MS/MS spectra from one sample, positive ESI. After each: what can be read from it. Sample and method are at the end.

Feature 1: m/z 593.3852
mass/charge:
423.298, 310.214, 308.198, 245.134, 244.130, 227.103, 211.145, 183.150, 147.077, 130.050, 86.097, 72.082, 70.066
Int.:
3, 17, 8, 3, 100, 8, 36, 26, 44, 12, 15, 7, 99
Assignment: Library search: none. No formula scored well. Low-mass fragments fit 147.077 C5H11N2O3+, 130.050 C5H8NO3+. tR 12.3 min.

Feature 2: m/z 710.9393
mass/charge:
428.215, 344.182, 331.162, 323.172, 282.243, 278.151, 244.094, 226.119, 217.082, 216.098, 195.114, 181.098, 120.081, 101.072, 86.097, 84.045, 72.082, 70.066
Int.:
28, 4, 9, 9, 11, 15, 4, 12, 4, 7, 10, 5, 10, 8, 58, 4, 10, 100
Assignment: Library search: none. No formula scored well. Low-mass fragments fit 120.081 C8H10N+, 101.072 C4H9N2O+, 86.097 C5H12N+. Possible markers: 86.097 (leucine or isoleucine immonium). tR 11.3 min.

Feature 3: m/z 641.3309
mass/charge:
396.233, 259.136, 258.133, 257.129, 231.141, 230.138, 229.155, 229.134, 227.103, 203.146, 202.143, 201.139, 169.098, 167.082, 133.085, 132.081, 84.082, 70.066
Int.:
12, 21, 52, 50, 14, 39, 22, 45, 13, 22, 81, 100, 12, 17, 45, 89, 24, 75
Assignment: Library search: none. No formula scored well. Low-mass fragments fit 169.098 C8H13N2O2+, 167.082 C8H11N2O2+, 132.081 C9H10N+, 84.082 C5H10N+. Possible markers: 84.082 (lysine or pipecolate immonium). tR 10.6 min.

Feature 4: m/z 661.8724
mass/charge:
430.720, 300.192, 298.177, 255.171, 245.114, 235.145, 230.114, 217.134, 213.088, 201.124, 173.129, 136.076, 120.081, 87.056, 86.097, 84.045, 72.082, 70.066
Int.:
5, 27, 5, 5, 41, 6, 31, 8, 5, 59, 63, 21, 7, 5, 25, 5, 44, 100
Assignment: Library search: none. No formula scored well. Low-mass fragments fit 173.129 C8H17N2O2+, 136.076 C8H10NO+, 120.081 C8H10N+, 87.056 C3H7N2O+, 86.097 C5H12N+. Possible markers: 136.076 (tyrosine immonium), 86.097 (leucine or isoleucine immonium). tR 11.2 min.

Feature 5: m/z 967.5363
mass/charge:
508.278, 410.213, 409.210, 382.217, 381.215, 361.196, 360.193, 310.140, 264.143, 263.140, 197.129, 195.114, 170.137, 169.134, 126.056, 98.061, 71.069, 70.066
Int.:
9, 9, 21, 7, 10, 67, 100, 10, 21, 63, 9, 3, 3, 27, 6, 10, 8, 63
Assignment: Best ion formula, uncertain: C48H72N9O12+. The selected precursor is its M+1 isotope peak. tR 11.8 min.

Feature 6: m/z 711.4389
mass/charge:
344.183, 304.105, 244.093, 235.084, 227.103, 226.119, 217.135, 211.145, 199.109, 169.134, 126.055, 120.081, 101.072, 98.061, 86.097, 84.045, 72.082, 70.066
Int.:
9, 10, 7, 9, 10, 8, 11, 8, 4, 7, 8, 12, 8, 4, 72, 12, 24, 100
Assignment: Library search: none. No formula scored well. Low-mass fragments fit 169.134 C9H17N2O+, 126.055 C6H8NO2+, 120.081 C8H10N+, 101.072 C4H9N2O+, 86.097 C5H12N+. Possible markers: 86.097 (leucine or isoleucine immonium). tR 12.5 min.

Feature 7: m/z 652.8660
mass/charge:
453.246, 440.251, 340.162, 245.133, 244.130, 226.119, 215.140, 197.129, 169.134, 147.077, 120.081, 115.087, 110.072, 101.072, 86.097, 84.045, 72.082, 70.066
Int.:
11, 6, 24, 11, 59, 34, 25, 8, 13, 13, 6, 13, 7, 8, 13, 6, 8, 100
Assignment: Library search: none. No formula scored well. Low-mass fragments fit 169.134 C9H17N2O+, 147.077 C5H11N2O3+, 120.081 C8H10N+, 115.087 C5H11N2O+, 110.072 C5H8N3+, 101.072 C4H9N2O+, 86.097 C5H12N+, 84.045 C4H6NO+. tR 9.2 min.

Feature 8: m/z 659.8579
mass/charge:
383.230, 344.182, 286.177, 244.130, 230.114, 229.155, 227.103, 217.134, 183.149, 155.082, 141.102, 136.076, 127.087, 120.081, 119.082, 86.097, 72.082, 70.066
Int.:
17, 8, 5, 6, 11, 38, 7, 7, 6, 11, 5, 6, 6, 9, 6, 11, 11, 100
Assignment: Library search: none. No formula scored well. Low-mass fragments fit 155.082 C7H11N2O2+, 141.102 C7H13N2O+, 136.076 C8H10NO+, 127.087 C6H11N2O+, 120.081 C8H10N+, 119.082 C4H11N2O2+, 86.097 C5H12N+. tR 11.3 min.

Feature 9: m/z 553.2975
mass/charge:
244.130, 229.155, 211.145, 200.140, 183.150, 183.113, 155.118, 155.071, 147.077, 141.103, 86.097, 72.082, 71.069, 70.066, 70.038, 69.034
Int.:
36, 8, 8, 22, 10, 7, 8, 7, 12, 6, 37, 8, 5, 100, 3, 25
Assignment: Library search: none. No formula scored well. Low-mass fragments fit 155.118 C8H15N2O+, 155.071 C8H11O3+, 147.077 C5H11N2O3+, 141.103 C7H13N2O+, 86.097 C5H12N+. Possible markers: 86.097 (leucine or isoleucine immonium). tR 11.9 min.

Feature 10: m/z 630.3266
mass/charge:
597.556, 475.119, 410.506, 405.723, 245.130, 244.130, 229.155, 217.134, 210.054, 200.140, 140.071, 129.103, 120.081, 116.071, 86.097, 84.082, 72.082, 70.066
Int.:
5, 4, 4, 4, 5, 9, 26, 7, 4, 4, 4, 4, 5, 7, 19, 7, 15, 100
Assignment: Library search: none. No formula scored well. Low-mass fragments fit 120.081 C8H10N+, 116.071 C5H10NO2+, 86.097 C5H12N+. Possible markers: 86.097 (leucine or isoleucine immonium). tR 10.7 min.

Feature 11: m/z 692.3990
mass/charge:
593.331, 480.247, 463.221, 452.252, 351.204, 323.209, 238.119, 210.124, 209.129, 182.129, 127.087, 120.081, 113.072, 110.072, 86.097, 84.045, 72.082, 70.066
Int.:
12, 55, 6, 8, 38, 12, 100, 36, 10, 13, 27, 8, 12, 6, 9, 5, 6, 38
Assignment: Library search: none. No formula scored well. Low-mass fragments fit 127.087 C6H11N2O+, 120.081 C8H10N+, 113.072 C5H9N2O+, 110.072 C5H8N3+, 86.097 C5H12N+. tR 9.6 min.

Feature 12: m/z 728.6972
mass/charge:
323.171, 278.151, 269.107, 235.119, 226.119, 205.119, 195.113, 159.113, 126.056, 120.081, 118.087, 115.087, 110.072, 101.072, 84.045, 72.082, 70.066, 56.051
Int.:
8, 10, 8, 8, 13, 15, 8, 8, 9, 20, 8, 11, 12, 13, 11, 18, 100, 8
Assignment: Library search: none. No formula scored well. Low-mass fragments fit 159.113 C7H15N2O2+, 126.056 C6H8NO2+, 120.081 C8H10N+, 118.087 C5H12NO2+, 115.087 C5H11N2O+, 110.072 C5H8N3+, 101.072 C4H9N2O+, 84.045 C4H6NO+. Possible markers: 120.081 (phenylalanine immonium). tR 9.3 min.

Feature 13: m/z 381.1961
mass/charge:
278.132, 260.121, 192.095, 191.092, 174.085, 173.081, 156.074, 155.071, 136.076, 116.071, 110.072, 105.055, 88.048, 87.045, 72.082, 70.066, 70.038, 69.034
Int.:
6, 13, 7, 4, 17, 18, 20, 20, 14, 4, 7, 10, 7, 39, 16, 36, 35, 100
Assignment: Best ion formula, uncertain: C16H30NO9+. The selected precursor is its M+1 isotope peak. tR 10.1 min.

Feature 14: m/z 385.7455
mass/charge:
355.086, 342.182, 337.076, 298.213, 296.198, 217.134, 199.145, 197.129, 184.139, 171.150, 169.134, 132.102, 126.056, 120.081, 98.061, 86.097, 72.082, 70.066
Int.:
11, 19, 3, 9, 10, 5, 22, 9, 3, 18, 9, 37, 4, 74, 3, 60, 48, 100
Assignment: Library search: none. No formula scored well. Low-mass fragments fit 171.150 C9H19N2O+, 169.134 C9H17N2O+, 132.102 C6H14NO2+, 120.081 C8H10N+, 86.097 C5H12N+. Possible markers: 120.081 (phenylalanine immonium), 86.097 (leucine or isoleucine immonium). tR 11.3 min.

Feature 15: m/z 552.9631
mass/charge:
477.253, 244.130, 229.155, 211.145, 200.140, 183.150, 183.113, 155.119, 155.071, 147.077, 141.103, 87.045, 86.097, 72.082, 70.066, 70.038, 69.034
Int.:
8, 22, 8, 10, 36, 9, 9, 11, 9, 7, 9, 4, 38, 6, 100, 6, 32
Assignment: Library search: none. No formula scored well. Low-mass fragments fit 155.119 C8H15N2O+, 155.071 C8H11O3+, 147.077 C5H11N2O3+, 141.103 C7H13N2O+, 86.097 C5H12N+. Possible markers: 86.097 (leucine or isoleucine immonium). tR 11.9 min.

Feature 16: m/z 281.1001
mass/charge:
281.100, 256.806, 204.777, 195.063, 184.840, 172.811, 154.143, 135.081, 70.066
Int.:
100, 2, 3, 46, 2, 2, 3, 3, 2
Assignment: Best ion formula, uncertain: C12H18NaO6+. tR 10.7 min.
Structure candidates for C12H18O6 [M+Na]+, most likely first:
CC(=O)C1(C)CC2(O)OC(C)(C(C)=O)OC2(C)O1 0.26
none of these 0.74
Peak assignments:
281.100 = precursor
195.063 = C8H12NaO4+
135.081 = C9H11O+

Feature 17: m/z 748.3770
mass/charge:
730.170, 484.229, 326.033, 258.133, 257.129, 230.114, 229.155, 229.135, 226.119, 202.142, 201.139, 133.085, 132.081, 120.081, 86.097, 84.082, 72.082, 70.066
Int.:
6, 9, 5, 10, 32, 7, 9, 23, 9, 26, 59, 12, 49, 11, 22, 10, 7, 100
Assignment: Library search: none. No formula scored well. Low-mass fragments fit 132.081 C9H10N+, 120.081 C8H10N+. tR 11.8 min.

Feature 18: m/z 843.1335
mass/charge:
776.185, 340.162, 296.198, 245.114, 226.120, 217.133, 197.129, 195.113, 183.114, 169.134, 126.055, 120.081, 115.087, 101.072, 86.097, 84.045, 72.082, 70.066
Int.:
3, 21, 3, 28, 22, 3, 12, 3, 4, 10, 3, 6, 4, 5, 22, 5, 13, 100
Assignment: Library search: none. No formula scored well. Low-mass fragments fit 169.134 C9H17N2O+, 120.081 C8H10N+, 101.072 C4H9N2O+, 86.097 C5H12N+. Possible markers: 86.097 (leucine or isoleucine immonium). tR 12.4 min.

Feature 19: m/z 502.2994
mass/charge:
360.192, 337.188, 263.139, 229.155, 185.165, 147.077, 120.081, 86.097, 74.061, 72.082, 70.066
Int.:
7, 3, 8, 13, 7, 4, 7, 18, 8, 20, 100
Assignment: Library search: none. No formula scored well. Low-mass fragments fit 120.081 C8H10N+, 86.097 C5H12N+. Possible markers: 86.097 (leucine or isoleucine immonium). tR 12.2 min.

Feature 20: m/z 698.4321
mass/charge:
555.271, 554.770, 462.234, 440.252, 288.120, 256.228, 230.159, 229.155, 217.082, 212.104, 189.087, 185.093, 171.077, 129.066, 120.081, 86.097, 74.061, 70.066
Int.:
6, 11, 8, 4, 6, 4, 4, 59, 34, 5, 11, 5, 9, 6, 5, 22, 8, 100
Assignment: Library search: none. No formula scored well. Low-mass fragments fit 171.077 C7H11N2O3+, 129.066 C5H9N2O2+, 120.081 C8H10N+, 86.097 C5H12N+. Possible markers: 86.097 (leucine or isoleucine immonium). tR 10.9 min.

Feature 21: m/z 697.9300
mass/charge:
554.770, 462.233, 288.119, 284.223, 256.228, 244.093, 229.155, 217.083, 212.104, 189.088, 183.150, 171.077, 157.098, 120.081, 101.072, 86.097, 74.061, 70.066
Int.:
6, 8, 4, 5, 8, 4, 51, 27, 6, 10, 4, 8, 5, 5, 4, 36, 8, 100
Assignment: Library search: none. No formula scored well. Low-mass fragments fit 171.077 C7H11N2O3+, 86.097 C5H12N+. Possible markers: 86.097 (leucine or isoleucine immonium). tR 10.8 min.

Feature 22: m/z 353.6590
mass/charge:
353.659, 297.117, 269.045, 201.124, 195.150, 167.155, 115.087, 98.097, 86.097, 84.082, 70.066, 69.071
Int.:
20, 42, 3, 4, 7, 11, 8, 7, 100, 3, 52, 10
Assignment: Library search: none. No formula scored well. Low-mass fragments fit 115.087 C5H11N2O+, 98.097 C6H12N+. tR 9.1 min.

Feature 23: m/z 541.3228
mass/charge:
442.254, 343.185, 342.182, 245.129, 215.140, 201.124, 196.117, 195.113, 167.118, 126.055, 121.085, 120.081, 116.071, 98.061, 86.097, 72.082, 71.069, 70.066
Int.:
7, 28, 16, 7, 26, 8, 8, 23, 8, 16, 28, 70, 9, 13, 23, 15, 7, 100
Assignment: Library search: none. No formula scored well. Low-mass fragments fit 167.118 C9H15N2O+, 126.055 C6H8NO2+, 120.081 C8H10N+, 116.071 C5H10NO2+, 98.061 C5H8NO+, 86.097 C5H12N+. Possible markers: 120.081 (phenylalanine immonium), 86.097 (leucine or isoleucine immonium). tR 10.6 min.

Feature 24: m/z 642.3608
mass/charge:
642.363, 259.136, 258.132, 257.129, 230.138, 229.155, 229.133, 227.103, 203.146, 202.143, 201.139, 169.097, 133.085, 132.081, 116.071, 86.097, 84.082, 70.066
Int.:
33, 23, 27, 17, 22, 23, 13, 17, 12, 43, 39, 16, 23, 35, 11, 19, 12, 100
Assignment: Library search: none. No formula scored well. Low-mass fragments fit 169.097 C8H13N2O2+, 132.081 C9H10N+, 116.071 C5H10NO2+, 86.097 C5H12N+. Possible markers: 86.097 (leucine or isoleucine immonium). tR 10.6 min.

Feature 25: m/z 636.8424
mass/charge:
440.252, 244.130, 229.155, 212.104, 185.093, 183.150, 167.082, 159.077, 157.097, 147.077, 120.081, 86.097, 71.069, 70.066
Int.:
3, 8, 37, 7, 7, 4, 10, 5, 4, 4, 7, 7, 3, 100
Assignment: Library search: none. No formula scored well. Low-mass fragments fit 167.082 C8H11N2O2+, 159.077 C6H11N2O3+, 120.081 C8H10N+, 86.097 C5H12N+. tR 11.0 min.

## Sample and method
Organism or sample type: Pseudomonas fluorescens
Instrument: Q Exactive
Preparation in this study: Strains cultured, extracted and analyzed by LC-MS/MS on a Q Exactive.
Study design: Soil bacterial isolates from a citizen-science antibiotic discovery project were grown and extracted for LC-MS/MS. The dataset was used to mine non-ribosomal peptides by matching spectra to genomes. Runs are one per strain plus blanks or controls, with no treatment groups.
Strain: XD-MeHg-B2
Data set: Tiny Earth JGI strains Batch 1
Tags: Tiny Earth, JGI, Antibiotic Discovery
MassIVE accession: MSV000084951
